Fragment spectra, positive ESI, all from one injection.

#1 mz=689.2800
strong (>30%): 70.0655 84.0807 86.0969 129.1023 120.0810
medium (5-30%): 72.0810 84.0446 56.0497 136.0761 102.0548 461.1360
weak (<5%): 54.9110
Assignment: By mass alone: 136.0761 C8H10NO+, 129.1023 C6H13N2O+, 120.0810 C8H10N+, 102.0548 C4H8NO2+, 86.0969 C5H12N+, 84.0807 C5H10N+, 84.0446 C4H6NO+, 72.0810 C4H10N+, 70.0655 C4H8N+, 56.0497 C3H6N+. Often a marker: 120.0810 (phenylalanine immonium), 86.0969 (leucine or isoleucine immonium), 84.0807 (lysine or pipecolate immonium); isomers are possible. Formula: undetermined. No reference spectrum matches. Retention time: 3.9 min.

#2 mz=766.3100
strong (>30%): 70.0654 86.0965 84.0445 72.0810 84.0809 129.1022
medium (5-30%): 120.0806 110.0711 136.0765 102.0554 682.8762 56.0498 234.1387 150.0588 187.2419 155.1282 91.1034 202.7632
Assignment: By mass alone: 129.1022 C6H13N2O+, 120.0806 C8H10N+, 110.0711 C5H8N3+, 102.0554 C4H8NO2+, 86.0965 C5H12N+, 84.0809 C5H10N+, 84.0445 C4H6NO+, 72.0810 C4H10N+, 70.0654 C4H8N+, 56.0498 C3H6N+. Often a marker: 86.0965 (leucine or isoleucine immonium), 84.0809 (lysine or pipecolate immonium), 84.0445 (glutamate or glutamine fragment); isomers are possible. Formula: undetermined. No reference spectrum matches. Retention time: 4.0 min.

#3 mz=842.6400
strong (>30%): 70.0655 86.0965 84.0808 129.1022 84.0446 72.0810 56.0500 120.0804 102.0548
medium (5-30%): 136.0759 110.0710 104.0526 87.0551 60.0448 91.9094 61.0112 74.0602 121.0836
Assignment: By mass alone: 136.0759 C8H10NO+, 129.1022 C6H13N2O+, 120.0804 C8H10N+, 110.0710 C5H8N3+, 102.0548 C4H8NO2+, 87.0551 C3H7N2O+, 86.0965 C5H12N+, 84.0808 C5H10N+, 84.0446 C4H6NO+, 74.0602 C3H8NO+, 72.0810 C4H10N+, 70.0655 C4H8N+, 60.0448 C2H6NO+, 56.0500 C3H6N+. Often a marker: 136.0759 (tyrosine immonium), 120.0804 (phenylalanine immonium), 110.0710 (histidine immonium); isomers are possible. Formula: undetermined. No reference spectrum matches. Retention time: 4.2 min.

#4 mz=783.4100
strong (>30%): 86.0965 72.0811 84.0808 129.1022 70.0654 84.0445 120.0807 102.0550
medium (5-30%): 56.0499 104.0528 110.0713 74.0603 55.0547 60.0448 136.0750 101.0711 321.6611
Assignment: By mass alone: 129.1022 C6H13N2O+, 120.0807 C8H10N+, 110.0713 C5H8N3+, 102.0550 C4H8NO2+, 101.0711 C4H9N2O+, 86.0965 C5H12N+, 84.0808 C5H10N+, 84.0445 C4H6NO+, 74.0603 C3H8NO+, 72.0811 C4H10N+, 70.0654 C4H8N+, 60.0448 C2H6NO+, 56.0499 C3H6N+, 55.0547 C4H7+. Often a marker: 120.0807 (phenylalanine immonium), 110.0713 (histidine immonium), 86.0965 (leucine or isoleucine immonium); isomers are possible. Formula: undetermined. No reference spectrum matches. Retention time: 4.2 min.

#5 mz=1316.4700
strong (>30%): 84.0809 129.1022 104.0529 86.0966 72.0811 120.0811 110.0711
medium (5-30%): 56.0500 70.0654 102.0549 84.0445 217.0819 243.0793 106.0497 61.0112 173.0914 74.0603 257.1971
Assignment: By mass alone: 173.0914 C7H13N2O3+, 129.1022 C6H13N2O+, 120.0811 C8H10N+, 110.0711 C5H8N3+, 106.0497 C3H8NO3+, 102.0549 C4H8NO2+, 86.0966 C5H12N+, 84.0809 C5H10N+, 84.0445 C4H6NO+, 74.0603 C3H8NO+, 72.0811 C4H10N+, 70.0654 C4H8N+, 56.0500 C3H6N+. Often a marker: 120.0811 (phenylalanine immonium), 110.0711 (histidine immonium), 86.0966 (leucine or isoleucine immonium); isomers are possible. Formula: undetermined. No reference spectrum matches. Retention time: 4.3 min.

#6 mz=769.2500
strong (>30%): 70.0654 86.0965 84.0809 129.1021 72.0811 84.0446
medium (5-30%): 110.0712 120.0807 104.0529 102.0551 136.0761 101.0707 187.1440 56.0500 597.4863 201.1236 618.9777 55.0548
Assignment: By mass alone: 136.0761 C8H10NO+, 129.1021 C6H13N2O+, 120.0807 C8H10N+, 110.0712 C5H8N3+, 102.0551 C4H8NO2+, 101.0707 C4H9N2O+, 86.0965 C5H12N+, 84.0809 C5H10N+, 84.0446 C4H6NO+, 72.0811 C4H10N+, 70.0654 C4H8N+, 56.0500 C3H6N+, 55.0548 C4H7+. Often a marker: 120.0807 (phenylalanine immonium), 110.0712 (histidine immonium), 86.0965 (leucine or isoleucine immonium); isomers are possible. Formula: undetermined. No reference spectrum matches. Retention time: 4.3 min.

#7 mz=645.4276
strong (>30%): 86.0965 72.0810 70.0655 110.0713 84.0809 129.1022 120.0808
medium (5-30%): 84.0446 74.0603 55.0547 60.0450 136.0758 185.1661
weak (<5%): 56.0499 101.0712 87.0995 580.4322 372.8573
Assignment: By mass alone: 136.0758 C8H10NO+, 129.1022 C6H13N2O+, 120.0808 C8H10N+, 110.0713 C5H8N3+, 86.0965 C5H12N+, 84.0809 C5H10N+, 84.0446 C4H6NO+, 74.0603 C3H8NO+, 72.0810 C4H10N+, 70.0655 C4H8N+, 60.0450 C2H6NO+, 55.0547 C4H7+. Often a marker: 120.0808 (phenylalanine immonium), 110.0713 (histidine immonium), 86.0965 (leucine or isoleucine immonium); isomers are possible. Formula: undetermined. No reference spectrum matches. Retention time: 4.5 min.

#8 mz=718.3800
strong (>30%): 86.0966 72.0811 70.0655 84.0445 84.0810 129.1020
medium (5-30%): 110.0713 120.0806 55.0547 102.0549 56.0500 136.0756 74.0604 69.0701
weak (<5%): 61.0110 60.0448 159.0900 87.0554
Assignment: By mass alone: 136.0756 C8H10NO+, 129.1020 C6H13N2O+, 120.0806 C8H10N+, 110.0713 C5H8N3+, 102.0549 C4H8NO2+, 86.0966 C5H12N+, 84.0810 C5H10N+, 84.0445 C4H6NO+, 74.0604 C3H8NO+, 72.0811 C4H10N+, 70.0655 C4H8N+, 69.0701 C5H9+, 56.0500 C3H6N+, 55.0547 C4H7+. Often a marker: 120.0806 (phenylalanine immonium), 110.0713 (histidine immonium), 86.0966 (leucine or isoleucine immonium); isomers are possible. Formula: undetermined. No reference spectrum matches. Retention time: 4.7 min.

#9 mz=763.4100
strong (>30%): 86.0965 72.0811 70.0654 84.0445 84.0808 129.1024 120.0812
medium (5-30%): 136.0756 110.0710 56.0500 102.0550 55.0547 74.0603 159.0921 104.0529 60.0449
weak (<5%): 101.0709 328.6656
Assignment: By mass alone: 159.0921 C10H11N2+, 136.0756 C8H10NO+, 129.1024 C6H13N2O+, 120.0812 C8H10N+, 110.0710 C5H8N3+, 102.0550 C4H8NO2+, 86.0965 C5H12N+, 84.0808 C5H10N+, 84.0445 C4H6NO+, 74.0603 C3H8NO+, 72.0811 C4H10N+, 70.0654 C4H8N+, 60.0449 C2H6NO+, 56.0500 C3H6N+, 55.0547 C4H7+. Often a marker: 136.0756 (tyrosine immonium), 120.0812 (phenylalanine immonium), 110.0710 (histidine immonium); isomers are possible. Formula: undetermined. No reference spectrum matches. Retention time: 4.7 min.

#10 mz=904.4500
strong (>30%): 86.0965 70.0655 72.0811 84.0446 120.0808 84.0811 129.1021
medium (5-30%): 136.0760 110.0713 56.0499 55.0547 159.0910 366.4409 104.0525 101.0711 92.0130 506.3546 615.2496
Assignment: By mass alone: 136.0760 C8H10NO+, 129.1021 C6H13N2O+, 120.0808 C8H10N+, 110.0713 C5H8N3+, 101.0711 C4H9N2O+, 86.0965 C5H12N+, 84.0811 C5H10N+, 84.0446 C4H6NO+, 72.0811 C4H10N+, 70.0655 C4H8N+, 56.0499 C3H6N+, 55.0547 C4H7+. Often a marker: 136.0760 (tyrosine immonium), 120.0808 (phenylalanine immonium), 86.0965 (leucine or isoleucine immonium); isomers are possible. Formula: undetermined. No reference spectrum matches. Retention time: 4.8 min.

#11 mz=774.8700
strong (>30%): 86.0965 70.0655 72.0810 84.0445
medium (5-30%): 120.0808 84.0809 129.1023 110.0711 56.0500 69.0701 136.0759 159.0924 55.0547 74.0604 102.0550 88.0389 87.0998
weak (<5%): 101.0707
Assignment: By mass alone: 159.0924 C10H11N2+, 136.0759 C8H10NO+, 129.1023 C6H13N2O+, 120.0808 C8H10N+, 110.0711 C5H8N3+, 102.0550 C4H8NO2+, 88.0389 C3H6NO2+, 86.0965 C5H12N+, 84.0809 C5H10N+, 84.0445 C4H6NO+, 74.0604 C3H8NO+, 72.0810 C4H10N+, 70.0655 C4H8N+, 69.0701 C5H9+, 56.0500 C3H6N+, 55.0547 C4H7+. Often a marker: 120.0808 (phenylalanine immonium), 110.0711 (histidine immonium), 86.0965 (leucine or isoleucine immonium); isomers are possible. Formula: undetermined. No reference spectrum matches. Retention time: 5.0 min.

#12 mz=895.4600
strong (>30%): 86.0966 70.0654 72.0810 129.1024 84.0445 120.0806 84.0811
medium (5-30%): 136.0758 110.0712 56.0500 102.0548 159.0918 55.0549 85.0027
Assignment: By mass alone: 159.0918 C10H11N2+, 136.0758 C8H10NO+, 129.1024 C6H13N2O+, 120.0806 C8H10N+, 110.0712 C5H8N3+, 102.0548 C4H8NO2+, 86.0966 C5H12N+, 84.0811 C5H10N+, 84.0445 C4H6NO+, 72.0810 C4H10N+, 70.0654 C4H8N+, 56.0500 C3H6N+, 55.0549 C4H7+. Often a marker: 136.0758 (tyrosine immonium), 120.0806 (phenylalanine immonium), 110.0712 (histidine immonium); isomers are possible. Formula: undetermined. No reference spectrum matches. Retention time: 5.1 min.

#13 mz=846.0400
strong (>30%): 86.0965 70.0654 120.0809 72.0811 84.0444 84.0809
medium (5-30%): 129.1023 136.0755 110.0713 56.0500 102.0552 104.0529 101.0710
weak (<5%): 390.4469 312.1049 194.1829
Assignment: By mass alone: 136.0755 C8H10NO+, 129.1023 C6H13N2O+, 120.0809 C8H10N+, 110.0713 C5H8N3+, 102.0552 C4H8NO2+, 101.0710 C4H9N2O+, 86.0965 C5H12N+, 84.0809 C5H10N+, 84.0444 C4H6NO+, 72.0811 C4H10N+, 70.0654 C4H8N+, 56.0500 C3H6N+. Often a marker: 136.0755 (tyrosine immonium), 120.0809 (phenylalanine immonium), 110.0713 (histidine immonium); isomers are possible. Formula: undetermined. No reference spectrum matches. Retention time: 5.1 min.

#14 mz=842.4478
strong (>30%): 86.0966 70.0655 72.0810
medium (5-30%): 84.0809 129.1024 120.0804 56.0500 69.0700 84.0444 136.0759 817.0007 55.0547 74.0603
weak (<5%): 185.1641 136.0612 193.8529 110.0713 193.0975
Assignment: By mass alone: 136.0759 C8H10NO+, 129.1024 C6H13N2O+, 120.0804 C8H10N+, 86.0966 C5H12N+, 84.0809 C5H10N+, 84.0444 C4H6NO+, 74.0603 C3H8NO+, 72.0810 C4H10N+, 70.0655 C4H8N+, 69.0700 C5H9+, 56.0500 C3H6N+, 55.0547 C4H7+. Often a marker: 120.0804 (phenylalanine immonium), 86.0966 (leucine or isoleucine immonium), 84.0809 (lysine or pipecolate immonium); isomers are possible. Formula: undetermined. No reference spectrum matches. Retention time: 5.6 min.

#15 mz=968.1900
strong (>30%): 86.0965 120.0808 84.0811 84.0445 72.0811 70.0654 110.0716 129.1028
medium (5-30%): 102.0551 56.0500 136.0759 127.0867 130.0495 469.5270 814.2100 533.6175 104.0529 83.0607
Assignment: By mass alone: 136.0759 C8H10NO+, 130.0495 C5H8NO3+, 129.1028 C6H13N2O+, 127.0867 C6H11N2O+, 120.0808 C8H10N+, 110.0716 C5H8N3+, 102.0551 C4H8NO2+, 86.0965 C5H12N+, 84.0811 C5H10N+, 84.0445 C4H6NO+, 83.0607 C4H7N2+, 72.0811 C4H10N+, 70.0654 C4H8N+, 56.0500 C3H6N+. Often a marker: 120.0808 (phenylalanine immonium), 110.0716 (histidine immonium), 86.0965 (leucine or isoleucine immonium); isomers are possible. Formula: undetermined. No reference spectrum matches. Retention time: 5.7 min.

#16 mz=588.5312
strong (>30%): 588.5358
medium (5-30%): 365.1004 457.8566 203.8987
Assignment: Ion formula C36H71NNaO3+; adduct and structure open. This ion alone may not settle the call. Retention time: 11.3 min.

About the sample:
Sample origin: Mus musculus
Instrument: Q Exactive
Preparation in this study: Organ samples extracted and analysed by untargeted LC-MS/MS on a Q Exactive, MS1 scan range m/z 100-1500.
Sample: material: brain; sex: female
Study: ABX 3D Mouse Plates 22-28
Tags: 3DMouse
